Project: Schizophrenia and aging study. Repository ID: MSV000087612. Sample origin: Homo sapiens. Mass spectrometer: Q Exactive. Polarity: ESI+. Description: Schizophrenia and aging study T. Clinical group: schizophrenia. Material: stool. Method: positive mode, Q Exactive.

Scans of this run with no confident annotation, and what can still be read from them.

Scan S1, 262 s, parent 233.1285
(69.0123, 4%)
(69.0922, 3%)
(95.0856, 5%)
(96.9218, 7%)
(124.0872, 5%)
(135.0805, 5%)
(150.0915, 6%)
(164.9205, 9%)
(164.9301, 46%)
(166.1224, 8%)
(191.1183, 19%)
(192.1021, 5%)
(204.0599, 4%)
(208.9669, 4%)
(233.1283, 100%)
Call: Best ion formula, uncertain: C13H17N2O2+. A better scan would help confirm this.

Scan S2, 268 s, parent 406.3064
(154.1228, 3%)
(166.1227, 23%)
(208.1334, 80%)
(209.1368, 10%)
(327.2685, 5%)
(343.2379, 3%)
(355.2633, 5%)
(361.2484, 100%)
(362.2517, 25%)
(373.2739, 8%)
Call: Best ion formula, uncertain: C23H40N3O3+.
Annotated peaks: m/z 166.1227 C10H16NO+; m/z 208.1334 C12H18NO2+ (loss of C11H22N2O); m/z 361.2484 C21H33N2O3+ (loss of C2H7N)

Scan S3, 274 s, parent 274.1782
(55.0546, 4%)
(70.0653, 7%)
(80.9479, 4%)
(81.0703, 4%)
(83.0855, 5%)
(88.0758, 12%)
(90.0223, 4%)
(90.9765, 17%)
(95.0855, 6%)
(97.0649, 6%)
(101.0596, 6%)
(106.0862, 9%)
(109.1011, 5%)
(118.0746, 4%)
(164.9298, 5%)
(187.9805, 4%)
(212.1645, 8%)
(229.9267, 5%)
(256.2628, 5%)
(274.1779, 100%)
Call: Likely formula C15H25NO2 ([M+Na]+, ion C15H25NNaO2+). Another ion of the same compound would help confirm this.
Annotated peaks: m/z 55.0546 C4H7+; m/z 70.0653 C4H8N+; m/z 81.0703 C6H9+ (loss of C9H16NNaO2); m/z 83.0855 C6H11+ (loss of C9H14NNaO2); m/z 88.0758 C4H10NO+ (loss of C11H15NaO); m/z 95.0855 C7H11+ (loss of C8H14NNaO2); m/z 97.0649 C6H9O+ (loss of C9H16NNaO); m/z 101.0596 C5H9O2+ (loss of C10H16NNa); m/z 106.0862 C4H12NO2+ (loss of C11H13Na); m/z 109.1011 C8H13+ (loss of C7H12NNaO2); m/z 212.1645 C12H22NO2+ (loss of C3H3Na); m/z 274.1779 C15H25NNaO2+ (precursor)

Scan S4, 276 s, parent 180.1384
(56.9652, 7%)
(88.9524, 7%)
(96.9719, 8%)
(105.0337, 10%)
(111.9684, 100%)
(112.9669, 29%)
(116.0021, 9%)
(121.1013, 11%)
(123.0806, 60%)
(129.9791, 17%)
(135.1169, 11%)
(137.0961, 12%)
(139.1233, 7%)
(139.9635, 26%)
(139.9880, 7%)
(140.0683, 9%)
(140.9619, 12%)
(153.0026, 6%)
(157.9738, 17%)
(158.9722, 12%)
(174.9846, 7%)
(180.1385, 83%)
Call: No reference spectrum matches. Formula: undetermined. Neutral losses: CH3NO to 135.1169. By mass alone: 139.1233 C8H15N2+, 137.0961 C9H13O+, 135.1169 C10H15+, 123.0806 C8H11O+, 121.1013 C9H13+.

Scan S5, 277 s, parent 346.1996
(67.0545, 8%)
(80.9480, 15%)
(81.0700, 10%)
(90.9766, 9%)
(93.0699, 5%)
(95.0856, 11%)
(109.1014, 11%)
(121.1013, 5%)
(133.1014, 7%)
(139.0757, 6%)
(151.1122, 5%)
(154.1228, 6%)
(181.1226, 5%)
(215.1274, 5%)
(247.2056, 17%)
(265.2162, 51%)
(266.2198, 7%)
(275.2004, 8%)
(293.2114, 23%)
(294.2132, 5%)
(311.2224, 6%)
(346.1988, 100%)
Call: Best ion formula, uncertain: C18H29NNaO4+. Another ion of the same compound would help confirm this.
Annotated peaks: m/z 67.0545 C5H7+; m/z 81.0700 C6H9+; m/z 93.0699 C7H9+; m/z 95.0856 C7H11+; m/z 109.1014 C8H13+; m/z 121.1013 C9H13+; m/z 133.1014 C10H13+; m/z 139.0757 C8H11O2+; m/z 151.1122 C10H15O+ (loss of C8H14NNaO3); m/z 154.1228 C9H16NO+ (loss of C9H13NaO3); m/z 181.1226 C11H17O2+ (loss of C7H12NNaO2); m/z 215.1274 C11H19O4+ (loss of C7H10NNa); m/z 247.2056 C17H27O+ (loss of CH2NNaO3); m/z 265.2162 C17H29O2+ (loss of CNNaO2); m/z 275.2004 C18H27O2+ (loss of H2NNaO2); m/z 293.2114 C18H29O3+ (loss of NNaO); m/z 346.1988 C18H29NNaO4+ (precursor)

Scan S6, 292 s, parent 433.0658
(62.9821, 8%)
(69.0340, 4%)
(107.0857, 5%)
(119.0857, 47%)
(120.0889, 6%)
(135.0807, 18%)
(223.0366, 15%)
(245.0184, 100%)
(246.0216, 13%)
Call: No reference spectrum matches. Formula: undetermined. By mass alone: 135.0807 C9H11O+, 119.0857 C9H11+.

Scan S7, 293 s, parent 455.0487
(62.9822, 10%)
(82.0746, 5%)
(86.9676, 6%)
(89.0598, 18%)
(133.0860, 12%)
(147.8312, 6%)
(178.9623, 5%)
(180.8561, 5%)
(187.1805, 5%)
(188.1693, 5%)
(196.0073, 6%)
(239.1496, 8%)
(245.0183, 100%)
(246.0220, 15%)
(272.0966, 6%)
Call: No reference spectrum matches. Formula: undetermined. By mass alone: 133.0860 C6H13O3+, 89.0598 C4H9O2+. Commonly read as 89.0598 (polyethylene glycol unit), though other structures fit.

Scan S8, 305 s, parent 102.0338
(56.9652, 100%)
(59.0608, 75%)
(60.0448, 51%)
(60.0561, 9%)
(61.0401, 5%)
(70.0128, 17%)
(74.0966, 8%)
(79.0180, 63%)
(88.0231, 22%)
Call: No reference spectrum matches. Formula: undetermined.

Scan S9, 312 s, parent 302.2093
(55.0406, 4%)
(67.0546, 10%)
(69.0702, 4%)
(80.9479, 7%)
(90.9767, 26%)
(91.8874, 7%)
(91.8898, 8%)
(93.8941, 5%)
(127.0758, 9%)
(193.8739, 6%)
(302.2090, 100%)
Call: Composition C17H29NNaO2+; not identified further. Another ion of the same compound would help confirm this.

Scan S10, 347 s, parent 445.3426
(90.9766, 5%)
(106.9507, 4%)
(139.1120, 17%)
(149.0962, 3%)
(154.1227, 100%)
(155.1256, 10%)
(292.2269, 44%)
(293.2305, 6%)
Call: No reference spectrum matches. Formula candidates: C27H45N2O3+ 0.73. Top candidate: [M+H]+ of C27H44N2O3. If C27H45N2O3+: peaks explained: 292.2269 C18H30NO2+, 154.1227 C9H16NO+, 139.1120 C9H15O+.

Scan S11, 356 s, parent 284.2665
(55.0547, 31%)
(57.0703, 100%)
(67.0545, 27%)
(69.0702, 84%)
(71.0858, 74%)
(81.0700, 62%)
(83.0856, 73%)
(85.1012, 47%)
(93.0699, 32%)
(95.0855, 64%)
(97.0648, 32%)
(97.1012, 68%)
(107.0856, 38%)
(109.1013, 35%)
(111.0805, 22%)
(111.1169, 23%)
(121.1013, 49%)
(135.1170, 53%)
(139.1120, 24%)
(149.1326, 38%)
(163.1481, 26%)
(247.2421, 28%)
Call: Composition C18H35O2+; not identified further. What was isolated is the M+1 isotope of that ion.

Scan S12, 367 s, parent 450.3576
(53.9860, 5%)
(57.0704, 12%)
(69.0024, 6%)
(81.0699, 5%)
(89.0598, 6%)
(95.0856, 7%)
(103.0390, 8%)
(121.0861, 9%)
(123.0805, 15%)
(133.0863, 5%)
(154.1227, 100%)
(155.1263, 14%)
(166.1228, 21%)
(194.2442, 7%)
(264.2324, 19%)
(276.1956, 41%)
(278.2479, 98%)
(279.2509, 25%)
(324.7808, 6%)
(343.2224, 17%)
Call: Best ion formula, uncertain: C27H48NO4+.
Annotated peaks: m/z 57.0704 C4H9+; m/z 81.0699 C6H9+; m/z 95.0856 C7H11+; m/z 103.0390 C4H7O3+; m/z 121.0861 C5H13O3+; m/z 123.0805 C8H11O+; m/z 154.1227 C9H16NO+; m/z 166.1228 C10H16NO+; m/z 264.2324 C17H30NO+ (loss of C10H18O3); m/z 276.1956 C17H26NO2+ (loss of C10H22O2); m/z 278.2479 C18H32NO+ (loss of C9H16O3)

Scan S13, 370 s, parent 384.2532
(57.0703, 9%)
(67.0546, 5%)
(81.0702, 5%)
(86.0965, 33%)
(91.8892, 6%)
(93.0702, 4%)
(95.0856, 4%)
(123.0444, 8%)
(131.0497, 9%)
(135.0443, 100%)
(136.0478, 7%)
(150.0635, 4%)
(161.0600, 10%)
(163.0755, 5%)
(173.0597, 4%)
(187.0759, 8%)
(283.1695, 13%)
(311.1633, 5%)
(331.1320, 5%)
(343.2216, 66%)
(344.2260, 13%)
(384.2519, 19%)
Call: [M+H]+ of C24H33NO3; a weak lead is guineensine, CC(C)CNC(=O)C=CC=CCCCCCCC=Cc1ccc2c(c1)OCO2 or something close to it. Class: Benzodioxoles.
Ranked candidates for C24H33NO3 [M+H]+: 65% guineensine, CC(C)CNC(=O)C=CC=CCCCCCCC=Cc1ccc2c(c1)OCO2; 35% something else
Annotated peaks: m/z 57.0703 C4H9+; m/z 67.0546 C5H7+; m/z 81.0702 C6H9+; m/z 86.0965 C5H12N+; m/z 93.0702 C7H9+; m/z 95.0856 C7H11+; m/z 123.0444 C7H7O2+; m/z 131.0497 C9H7O+; m/z 135.0443 C8H7O2+; m/z 161.0600 C10H9O2+; m/z 163.0755 C10H11O2+; m/z 173.0597 C11H9O2+; m/z 187.0759 C12H11O2+ (loss of C12H23NO); m/z 283.1695 C19H23O2+ (loss of C5H11NO); m/z 384.2519 C24H34NO3+ (precursor)

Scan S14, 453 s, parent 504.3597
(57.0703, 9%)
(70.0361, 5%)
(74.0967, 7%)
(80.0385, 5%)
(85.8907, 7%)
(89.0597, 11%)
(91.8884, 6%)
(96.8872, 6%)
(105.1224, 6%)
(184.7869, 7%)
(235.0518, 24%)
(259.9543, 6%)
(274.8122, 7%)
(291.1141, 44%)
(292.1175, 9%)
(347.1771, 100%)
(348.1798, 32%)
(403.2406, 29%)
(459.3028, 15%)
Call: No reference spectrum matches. Formula: undetermined. Neutral losses: C2H7N to 459.3028. By mass alone: 89.0597 C4H9O2+, 74.0967 C4H12N+, 57.0703 C4H9+.
